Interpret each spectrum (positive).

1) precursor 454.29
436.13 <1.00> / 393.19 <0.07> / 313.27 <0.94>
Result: Best ion formula, uncertain: C21H45NO7P+. The call may need more than this one scan. Retention 2501 s. Collision energy 35.

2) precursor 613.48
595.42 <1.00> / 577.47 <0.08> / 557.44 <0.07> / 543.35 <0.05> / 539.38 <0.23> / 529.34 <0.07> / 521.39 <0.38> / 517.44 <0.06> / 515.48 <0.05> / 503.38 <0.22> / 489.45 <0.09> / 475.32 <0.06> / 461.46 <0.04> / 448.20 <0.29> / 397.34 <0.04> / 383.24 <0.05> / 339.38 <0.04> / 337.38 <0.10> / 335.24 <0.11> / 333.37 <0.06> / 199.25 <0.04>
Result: Best ion formula, uncertain: C39H65O5+. The call may need more than this one scan. Retention 2520 s. Collision energy 35.

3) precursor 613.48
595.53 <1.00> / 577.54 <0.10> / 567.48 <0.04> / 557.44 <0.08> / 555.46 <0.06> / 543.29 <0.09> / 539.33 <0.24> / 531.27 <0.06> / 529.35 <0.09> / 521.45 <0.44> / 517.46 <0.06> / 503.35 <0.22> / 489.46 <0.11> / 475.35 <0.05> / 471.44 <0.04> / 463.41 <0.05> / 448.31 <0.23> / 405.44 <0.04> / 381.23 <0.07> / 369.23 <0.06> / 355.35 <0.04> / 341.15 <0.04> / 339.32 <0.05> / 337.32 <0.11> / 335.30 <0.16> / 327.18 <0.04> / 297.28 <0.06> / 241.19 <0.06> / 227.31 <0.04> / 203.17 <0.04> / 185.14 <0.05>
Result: Best ion formula, uncertain: C39H65O5+. The call may need more than this one scan. Retention 2525 s. Collision energy 35.

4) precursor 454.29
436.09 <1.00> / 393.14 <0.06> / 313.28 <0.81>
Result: Best ion formula, uncertain: C21H45NO7P+. The call may need more than this one scan. Retention 2510 s. Collision energy 35.

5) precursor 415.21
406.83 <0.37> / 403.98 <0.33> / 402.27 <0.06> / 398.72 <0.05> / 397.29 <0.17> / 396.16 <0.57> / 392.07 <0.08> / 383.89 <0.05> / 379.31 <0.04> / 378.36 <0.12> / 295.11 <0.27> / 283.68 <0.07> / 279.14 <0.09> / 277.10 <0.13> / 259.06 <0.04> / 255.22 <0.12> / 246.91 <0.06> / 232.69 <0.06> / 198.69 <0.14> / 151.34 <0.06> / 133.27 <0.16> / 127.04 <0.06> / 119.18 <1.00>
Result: Best ion formula, uncertain: C24H31O6+. The call may need more than this one scan. Retention 2424 s. Collision energy 35.

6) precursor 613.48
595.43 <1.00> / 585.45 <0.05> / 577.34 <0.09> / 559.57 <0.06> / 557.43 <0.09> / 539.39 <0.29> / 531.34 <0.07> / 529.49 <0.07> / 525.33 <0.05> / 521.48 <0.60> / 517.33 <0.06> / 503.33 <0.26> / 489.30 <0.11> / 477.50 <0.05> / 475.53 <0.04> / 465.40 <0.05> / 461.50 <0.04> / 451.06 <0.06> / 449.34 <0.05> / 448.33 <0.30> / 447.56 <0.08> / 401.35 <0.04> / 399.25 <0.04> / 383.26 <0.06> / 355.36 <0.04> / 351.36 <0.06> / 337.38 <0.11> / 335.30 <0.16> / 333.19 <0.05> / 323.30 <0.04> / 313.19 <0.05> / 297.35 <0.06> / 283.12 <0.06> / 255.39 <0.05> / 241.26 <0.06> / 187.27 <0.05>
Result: Best ion formula, uncertain: C39H65O5+. The call may need more than this one scan. Retention 2518 s. Collision energy 35.

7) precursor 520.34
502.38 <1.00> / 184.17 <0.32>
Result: Best ion formula, uncertain: C26H51NO7P+. The call may need more than this one scan. Retention 2457 s. Collision energy 35.

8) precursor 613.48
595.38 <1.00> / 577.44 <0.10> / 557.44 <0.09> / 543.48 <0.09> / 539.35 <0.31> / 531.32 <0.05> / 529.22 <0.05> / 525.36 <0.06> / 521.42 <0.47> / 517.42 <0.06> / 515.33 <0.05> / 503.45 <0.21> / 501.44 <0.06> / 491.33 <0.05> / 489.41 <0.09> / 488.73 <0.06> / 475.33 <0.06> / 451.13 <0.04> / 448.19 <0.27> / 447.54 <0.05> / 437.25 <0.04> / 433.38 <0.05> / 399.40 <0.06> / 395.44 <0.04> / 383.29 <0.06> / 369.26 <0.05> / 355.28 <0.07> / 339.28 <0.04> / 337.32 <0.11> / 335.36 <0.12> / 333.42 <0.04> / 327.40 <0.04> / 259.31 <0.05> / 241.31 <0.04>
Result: Best ion formula, uncertain: C39H65O5+. The call may need more than this one scan. Retention 2522 s. Collision energy 35.

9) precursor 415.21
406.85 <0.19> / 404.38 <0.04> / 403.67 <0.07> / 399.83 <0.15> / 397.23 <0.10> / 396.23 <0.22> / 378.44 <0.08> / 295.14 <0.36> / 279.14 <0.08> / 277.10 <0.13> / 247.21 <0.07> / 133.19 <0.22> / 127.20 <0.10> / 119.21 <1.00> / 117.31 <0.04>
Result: Best ion formula, uncertain: C24H31O6+. The call may need more than this one scan. Retention 2422 s. Collision energy 35.

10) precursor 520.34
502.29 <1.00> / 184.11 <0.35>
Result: Best ion formula, uncertain: C26H51NO7P+. The call may need more than this one scan. Retention 2465 s. Collision energy 35.

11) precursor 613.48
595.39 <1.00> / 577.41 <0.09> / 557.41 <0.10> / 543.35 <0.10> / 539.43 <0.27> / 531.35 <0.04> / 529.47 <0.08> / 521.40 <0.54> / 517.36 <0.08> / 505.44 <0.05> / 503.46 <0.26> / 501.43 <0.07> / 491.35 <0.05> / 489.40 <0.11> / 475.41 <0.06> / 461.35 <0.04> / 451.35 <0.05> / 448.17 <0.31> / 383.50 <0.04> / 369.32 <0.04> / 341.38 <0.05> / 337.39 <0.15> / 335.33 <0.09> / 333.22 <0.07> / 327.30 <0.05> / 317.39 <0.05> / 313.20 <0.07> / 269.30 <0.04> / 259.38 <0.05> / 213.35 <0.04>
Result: Best ion formula, uncertain: C39H65O5+. The call may need more than this one scan. Retention 2524 s. Collision energy 35.

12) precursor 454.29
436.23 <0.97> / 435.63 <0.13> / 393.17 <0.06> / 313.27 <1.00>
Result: Best ion formula, uncertain: C21H45NO7P+. The call may need more than this one scan. Retention 2512 s. Collision energy 35.

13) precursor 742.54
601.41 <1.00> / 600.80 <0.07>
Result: Best ion formula, uncertain: C41H77NO8P+. The call may need more than this one scan. (p = 0.81). Retention 2436 s. Collision energy 35.

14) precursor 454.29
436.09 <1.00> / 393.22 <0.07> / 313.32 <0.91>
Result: Best ion formula, uncertain: C21H45NO7P+. The call may need more than this one scan. Retention 2503 s. Collision energy 35.

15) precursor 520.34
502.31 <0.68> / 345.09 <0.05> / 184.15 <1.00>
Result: Best ion formula, uncertain: C26H51NO7P+. The call may need more than this one scan. (p = 0.79). Retention 2423 s. Collision energy 35.

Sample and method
Source given for the study: Spinacia oleracea
Mass spectrometer: LTQ-FT (Thermo Fisher Scientific)
Sample: cultivar: Nihon; organism: Spinacia oleracea; tissue: leaf
Title: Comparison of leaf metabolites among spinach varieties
